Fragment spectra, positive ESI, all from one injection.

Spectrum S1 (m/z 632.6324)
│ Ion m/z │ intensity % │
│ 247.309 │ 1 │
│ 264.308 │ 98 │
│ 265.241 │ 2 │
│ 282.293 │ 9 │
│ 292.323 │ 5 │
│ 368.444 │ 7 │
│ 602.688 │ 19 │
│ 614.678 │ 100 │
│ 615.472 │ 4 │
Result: Likely inorganic or metal-containing ion. It comes off at 3928 s.

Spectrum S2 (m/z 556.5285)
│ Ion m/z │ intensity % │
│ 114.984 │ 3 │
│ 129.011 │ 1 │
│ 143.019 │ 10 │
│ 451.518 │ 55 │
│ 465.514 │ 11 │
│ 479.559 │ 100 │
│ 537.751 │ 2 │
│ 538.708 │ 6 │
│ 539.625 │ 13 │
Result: Tentative composition C34H70NO4+. This scan alone may not settle the call. Some main peaks are unassigned, so the spectrum may be mixed. It comes off at 3929 s.

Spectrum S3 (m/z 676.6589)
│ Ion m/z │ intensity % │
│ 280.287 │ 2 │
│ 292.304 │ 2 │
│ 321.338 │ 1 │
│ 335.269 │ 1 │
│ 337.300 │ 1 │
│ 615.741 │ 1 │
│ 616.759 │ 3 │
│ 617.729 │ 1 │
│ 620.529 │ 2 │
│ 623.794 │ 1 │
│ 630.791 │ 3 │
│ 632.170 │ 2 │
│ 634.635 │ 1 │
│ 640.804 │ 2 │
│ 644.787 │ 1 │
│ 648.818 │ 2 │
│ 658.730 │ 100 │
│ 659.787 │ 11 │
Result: The ion is C44H86NO3+. This scan alone may not settle the call. It comes off at 3930 s.

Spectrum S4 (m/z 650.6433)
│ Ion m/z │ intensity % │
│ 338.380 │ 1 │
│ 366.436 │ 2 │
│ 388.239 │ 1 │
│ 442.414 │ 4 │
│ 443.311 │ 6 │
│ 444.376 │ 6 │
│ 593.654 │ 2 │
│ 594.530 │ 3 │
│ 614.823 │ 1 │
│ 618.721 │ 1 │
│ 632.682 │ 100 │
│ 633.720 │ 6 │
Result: Tentative composition C42H84NO3+. It comes off at 3931 s.

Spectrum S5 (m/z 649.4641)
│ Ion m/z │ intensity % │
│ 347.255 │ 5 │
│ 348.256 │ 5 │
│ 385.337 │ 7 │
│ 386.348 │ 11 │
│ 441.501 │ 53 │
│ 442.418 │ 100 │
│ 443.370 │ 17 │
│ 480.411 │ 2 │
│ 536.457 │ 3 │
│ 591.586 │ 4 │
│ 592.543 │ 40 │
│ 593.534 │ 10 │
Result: Tentative composition C42H64O3P+. The selected precursor is its M+2 isotope peak. It comes off at 3933 s.

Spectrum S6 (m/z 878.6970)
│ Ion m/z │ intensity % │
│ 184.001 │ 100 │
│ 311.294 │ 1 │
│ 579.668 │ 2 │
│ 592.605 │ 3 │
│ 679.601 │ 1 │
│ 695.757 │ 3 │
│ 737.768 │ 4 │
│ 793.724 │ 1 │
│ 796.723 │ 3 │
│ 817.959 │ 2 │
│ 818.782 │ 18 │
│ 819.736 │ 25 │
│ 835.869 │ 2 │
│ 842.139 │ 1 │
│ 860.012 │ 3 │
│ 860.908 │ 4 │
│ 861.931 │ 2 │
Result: Tentative composition C52H97NO7P+. This scan alone may not settle the call. It comes off at 3935 s.

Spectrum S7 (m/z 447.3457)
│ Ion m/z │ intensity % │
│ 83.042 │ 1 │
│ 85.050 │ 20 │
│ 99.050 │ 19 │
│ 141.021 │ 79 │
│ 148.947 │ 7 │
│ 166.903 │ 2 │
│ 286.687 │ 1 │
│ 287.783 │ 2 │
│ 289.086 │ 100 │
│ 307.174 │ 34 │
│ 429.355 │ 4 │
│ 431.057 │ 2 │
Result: Tentative composition C28H47O4+. This scan alone may not settle the call. Some main peaks are unassigned, so the spectrum may be mixed. It comes off at 3939 s.

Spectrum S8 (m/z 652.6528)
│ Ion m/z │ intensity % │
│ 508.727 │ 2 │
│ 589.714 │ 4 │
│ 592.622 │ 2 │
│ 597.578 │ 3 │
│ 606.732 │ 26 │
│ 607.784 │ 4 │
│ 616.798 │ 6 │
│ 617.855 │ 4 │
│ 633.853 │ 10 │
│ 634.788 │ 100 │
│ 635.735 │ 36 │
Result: Likely inorganic or metal-containing ion. It comes off at 3944 s.

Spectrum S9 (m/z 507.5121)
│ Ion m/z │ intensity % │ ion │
│ 95.085 │ 11 │ C7H11+ │
│ 97.101 │ 9 │ C7H13+ │
│ 109.101 │ 9 │ C8H13+ │
│ 111.117 │ 6 │ C8H15+ │
│ 123.117 │ 6 │ C9H15+ │
│ 125.132 │ 3 │ C9H17+ │
│ 135.117 │ 3 │ C10H15+ │
│ 137.133 │ 3 │ C10H17+ │
│ 139.112 │ 3 │ C9H15O+ │
│ 149.133 │ 3 │ C11H17+ │
│ 153.127 │ 3 │ C10H17O+ │
│ 163.148 │ 2 │ C12H19+ │
│ 167.143 │ 2 │ C11H19O+ │
│ 181.159 │ 2 │ C12H21O+ │
│ 195.174 │ 2 │ C13H23O+ │
│ 433.441 │ 3 │ C30H57O+ (C4H10O lost) │
│ 453.466 │ 46 │ C30H61O2+ (C4H6 lost) │
│ 507.514 │ 100 │ C34H67O2+ precursor │
Result: Tentative composition C34H67O2+. It comes off at 3945 s.

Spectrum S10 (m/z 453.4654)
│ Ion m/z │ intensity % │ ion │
│ 95.085 │ 28 │ C7H11+ │
│ 97.101 │ 42 │ C7H13+ │
│ 103.075 │ 52 │ C5H11O2+ │
│ 107.085 │ 19 │ C8H11+ │
│ 109.101 │ 21 │ C8H13+ │
│ 111.117 │ 17 │ C8H15+ │
│ 117.091 │ 28 │ C6H13O2+ │
│ 121.101 │ 28 │ C9H13+ │
│ 125.096 │ 30 │ C8H13O+ │
│ 135.117 │ 37 │ C10H15+ │
│ 139.112 │ 37 │ C9H15O+ │
│ 149.132 │ 34 │ C11H17+ │
│ 153.127 │ 27 │ C10H17O+ │
│ 163.148 │ 22 │ C12H19+ │
│ 167.143 │ 18 │ C11H19O+ │
│ 215.201 │ 17 │ C13H27O2+ │
│ 229.216 │ 18 │ C14H29O2+ │
│ 453.466 │ 100 │ C30H61O2+ precursor │
Result: Tentative composition C30H61O2+. Likely class: Fatty Acyls. It comes off at 3945 s.

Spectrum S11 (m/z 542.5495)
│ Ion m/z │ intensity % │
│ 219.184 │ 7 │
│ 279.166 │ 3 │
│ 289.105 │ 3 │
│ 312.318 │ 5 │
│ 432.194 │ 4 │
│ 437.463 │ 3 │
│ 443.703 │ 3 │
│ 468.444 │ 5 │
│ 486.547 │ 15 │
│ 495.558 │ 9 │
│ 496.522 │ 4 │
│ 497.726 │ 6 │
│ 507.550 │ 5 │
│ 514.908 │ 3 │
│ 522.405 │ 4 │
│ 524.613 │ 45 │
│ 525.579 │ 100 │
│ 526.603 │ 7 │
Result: Tentative composition C34H72NO3+. This scan alone may not settle the call. Some main peaks are unassigned, so the spectrum may be mixed. It comes off at 3946 s.

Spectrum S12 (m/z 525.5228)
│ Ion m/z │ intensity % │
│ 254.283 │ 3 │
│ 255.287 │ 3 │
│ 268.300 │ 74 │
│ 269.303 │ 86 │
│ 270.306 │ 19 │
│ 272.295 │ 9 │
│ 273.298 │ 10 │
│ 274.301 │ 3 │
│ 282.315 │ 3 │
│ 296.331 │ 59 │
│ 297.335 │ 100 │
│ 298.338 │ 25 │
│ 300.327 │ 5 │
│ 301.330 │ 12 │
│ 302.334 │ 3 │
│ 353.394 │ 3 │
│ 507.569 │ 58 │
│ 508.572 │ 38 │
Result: Tentative composition C34H69O3+. This ion alone may not settle the call. It comes off at 3946 s.

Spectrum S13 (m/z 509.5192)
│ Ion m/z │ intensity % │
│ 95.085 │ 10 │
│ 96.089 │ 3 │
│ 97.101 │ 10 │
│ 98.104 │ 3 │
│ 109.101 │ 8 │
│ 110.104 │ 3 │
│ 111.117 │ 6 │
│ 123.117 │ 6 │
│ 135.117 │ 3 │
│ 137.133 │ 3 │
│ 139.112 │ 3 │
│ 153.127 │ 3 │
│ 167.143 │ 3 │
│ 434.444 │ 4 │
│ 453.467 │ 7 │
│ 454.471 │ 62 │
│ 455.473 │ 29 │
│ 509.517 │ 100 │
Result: Fragments with one fitting formula: 139.112 C9H15O+, 135.117 C10H15+, 123.117 C9H15+, 111.117 C8H15+, 109.101 C8H13+, 97.101 C7H13+, 95.085 C7H11+. It comes off at 3946 s.

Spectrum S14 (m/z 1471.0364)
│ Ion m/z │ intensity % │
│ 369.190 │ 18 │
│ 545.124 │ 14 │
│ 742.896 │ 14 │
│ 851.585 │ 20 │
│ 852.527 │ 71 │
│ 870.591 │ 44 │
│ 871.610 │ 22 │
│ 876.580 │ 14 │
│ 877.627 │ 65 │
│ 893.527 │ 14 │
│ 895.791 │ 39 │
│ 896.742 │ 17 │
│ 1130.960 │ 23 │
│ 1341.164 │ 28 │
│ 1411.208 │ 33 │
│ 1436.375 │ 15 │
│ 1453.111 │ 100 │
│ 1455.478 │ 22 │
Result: Tentative composition C81H150NO17P2+. Some main peaks are unassigned, so the spectrum may be mixed. It comes off at 3962 s.

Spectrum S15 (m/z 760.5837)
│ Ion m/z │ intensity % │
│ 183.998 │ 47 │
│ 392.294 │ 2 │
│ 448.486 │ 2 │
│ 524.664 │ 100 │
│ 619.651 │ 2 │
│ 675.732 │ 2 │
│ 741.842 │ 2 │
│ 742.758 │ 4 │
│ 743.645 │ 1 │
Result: Tentative composition C42H83NO8P+. This scan alone may not settle the call. Some main peaks are unassigned, so the spectrum may be mixed. It comes off at 3963 s.

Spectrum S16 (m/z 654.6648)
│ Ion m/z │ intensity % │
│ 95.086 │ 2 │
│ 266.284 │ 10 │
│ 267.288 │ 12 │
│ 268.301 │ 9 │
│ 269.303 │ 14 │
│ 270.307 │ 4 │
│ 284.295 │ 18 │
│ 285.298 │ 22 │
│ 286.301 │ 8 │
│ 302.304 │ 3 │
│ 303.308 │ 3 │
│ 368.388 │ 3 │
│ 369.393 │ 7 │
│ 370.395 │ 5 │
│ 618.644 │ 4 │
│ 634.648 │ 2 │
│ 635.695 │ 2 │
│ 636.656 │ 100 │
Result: Tentative composition C42H86NO3+. The selected precursor is its M+2 isotope peak. It comes off at 3968 s.

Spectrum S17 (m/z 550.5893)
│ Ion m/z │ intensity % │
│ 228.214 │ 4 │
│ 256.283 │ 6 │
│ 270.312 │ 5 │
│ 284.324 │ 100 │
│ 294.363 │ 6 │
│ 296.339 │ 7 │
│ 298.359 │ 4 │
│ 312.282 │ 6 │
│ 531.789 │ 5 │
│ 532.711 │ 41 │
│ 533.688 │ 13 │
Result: Tentative composition C37H76NO+. This scan alone may not settle the call. It comes off at 3970 s.

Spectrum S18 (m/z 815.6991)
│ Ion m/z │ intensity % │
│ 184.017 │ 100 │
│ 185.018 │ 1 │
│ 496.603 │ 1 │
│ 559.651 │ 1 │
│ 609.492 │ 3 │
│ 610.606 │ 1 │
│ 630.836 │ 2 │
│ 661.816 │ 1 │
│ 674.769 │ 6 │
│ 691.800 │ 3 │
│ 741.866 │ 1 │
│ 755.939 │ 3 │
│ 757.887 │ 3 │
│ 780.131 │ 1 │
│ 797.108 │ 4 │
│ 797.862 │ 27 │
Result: Tentative composition C47H96N2O6P+. It comes off at 3971 s.

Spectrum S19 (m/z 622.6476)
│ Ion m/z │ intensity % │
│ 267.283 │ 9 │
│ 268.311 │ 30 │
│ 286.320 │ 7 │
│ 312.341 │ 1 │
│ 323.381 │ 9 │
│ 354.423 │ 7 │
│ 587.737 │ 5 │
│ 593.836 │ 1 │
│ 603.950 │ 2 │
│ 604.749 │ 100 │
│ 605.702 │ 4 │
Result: The ion is C41H84NO2+. This scan alone may not settle the call. Some main peaks are unassigned, so the spectrum may be mixed. It comes off at 3974 s.

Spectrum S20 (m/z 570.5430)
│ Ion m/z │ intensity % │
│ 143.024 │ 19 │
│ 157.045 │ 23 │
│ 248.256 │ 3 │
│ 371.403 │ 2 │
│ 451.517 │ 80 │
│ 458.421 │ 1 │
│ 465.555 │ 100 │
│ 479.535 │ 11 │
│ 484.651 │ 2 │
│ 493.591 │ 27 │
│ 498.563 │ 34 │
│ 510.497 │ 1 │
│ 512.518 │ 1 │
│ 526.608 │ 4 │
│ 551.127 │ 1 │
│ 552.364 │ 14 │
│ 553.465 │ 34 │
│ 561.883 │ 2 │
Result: Tentative composition C35H72NO4+. This scan alone may not settle the call. Some main peaks are unassigned, so the spectrum may be mixed. It comes off at 3977 s.

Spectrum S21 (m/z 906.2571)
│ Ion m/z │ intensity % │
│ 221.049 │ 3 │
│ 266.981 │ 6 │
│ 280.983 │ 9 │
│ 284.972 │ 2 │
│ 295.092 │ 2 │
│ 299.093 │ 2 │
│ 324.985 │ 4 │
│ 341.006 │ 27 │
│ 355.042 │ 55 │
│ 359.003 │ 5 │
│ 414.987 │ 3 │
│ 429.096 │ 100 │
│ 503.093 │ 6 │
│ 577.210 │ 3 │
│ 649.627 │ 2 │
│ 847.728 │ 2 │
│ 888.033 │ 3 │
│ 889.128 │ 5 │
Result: Likely siloxane background ion. This scan alone may not settle the call. It comes off at 3981 s.

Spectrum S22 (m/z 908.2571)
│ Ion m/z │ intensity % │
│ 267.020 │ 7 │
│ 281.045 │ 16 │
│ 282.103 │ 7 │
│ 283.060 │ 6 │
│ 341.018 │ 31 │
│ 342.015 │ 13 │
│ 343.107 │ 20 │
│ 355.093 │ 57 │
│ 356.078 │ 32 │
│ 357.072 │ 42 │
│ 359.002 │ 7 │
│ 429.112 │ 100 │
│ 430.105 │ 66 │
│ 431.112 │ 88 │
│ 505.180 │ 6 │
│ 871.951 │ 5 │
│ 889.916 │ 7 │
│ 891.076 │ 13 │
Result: Likely siloxane background ion. This scan alone may not settle the call. It comes off at 3982 s.

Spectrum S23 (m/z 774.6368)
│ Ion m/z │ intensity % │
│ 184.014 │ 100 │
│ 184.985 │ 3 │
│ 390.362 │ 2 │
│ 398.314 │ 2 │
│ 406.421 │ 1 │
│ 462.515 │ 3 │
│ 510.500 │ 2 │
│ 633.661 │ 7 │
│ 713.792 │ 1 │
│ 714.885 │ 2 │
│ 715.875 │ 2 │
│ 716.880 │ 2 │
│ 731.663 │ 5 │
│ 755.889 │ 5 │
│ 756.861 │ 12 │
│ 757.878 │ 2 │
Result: Tentative composition C44H89NO7P+. This scan alone may not settle the call. It comes off at 3985 s.

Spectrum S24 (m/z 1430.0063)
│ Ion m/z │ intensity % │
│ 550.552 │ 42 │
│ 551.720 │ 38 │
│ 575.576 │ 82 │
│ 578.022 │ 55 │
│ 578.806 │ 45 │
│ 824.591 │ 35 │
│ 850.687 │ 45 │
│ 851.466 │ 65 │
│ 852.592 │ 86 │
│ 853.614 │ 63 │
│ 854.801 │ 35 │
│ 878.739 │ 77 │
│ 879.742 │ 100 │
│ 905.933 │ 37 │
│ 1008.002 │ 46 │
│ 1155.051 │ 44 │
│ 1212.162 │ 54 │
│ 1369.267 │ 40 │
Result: Tentative composition C79H147O17P2+. This ion alone may not settle the call. Some main peaks are unassigned, so the spectrum may be mixed. It comes off at 3986 s.

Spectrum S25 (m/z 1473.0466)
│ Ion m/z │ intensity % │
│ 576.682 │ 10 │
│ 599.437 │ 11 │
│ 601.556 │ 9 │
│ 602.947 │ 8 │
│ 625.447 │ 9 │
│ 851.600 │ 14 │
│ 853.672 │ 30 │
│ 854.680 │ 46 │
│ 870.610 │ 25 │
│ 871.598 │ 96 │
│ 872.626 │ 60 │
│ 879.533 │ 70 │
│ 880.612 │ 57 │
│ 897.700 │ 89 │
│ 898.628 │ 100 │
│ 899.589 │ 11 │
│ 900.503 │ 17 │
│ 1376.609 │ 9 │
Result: Tentative composition C81H150NO17P2+. The selected precursor is its M+2 isotope peak. It comes off at 3989 s.

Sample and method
Sample origin: Homo sapiens
MS platform: LTQ Orbitrap Velos
Treatment: MERS-CoV delta4b mutant infection
Material: Calu-3 2B4 cells
Method: lipidomics, positive mode
Time: 18 hours
Project: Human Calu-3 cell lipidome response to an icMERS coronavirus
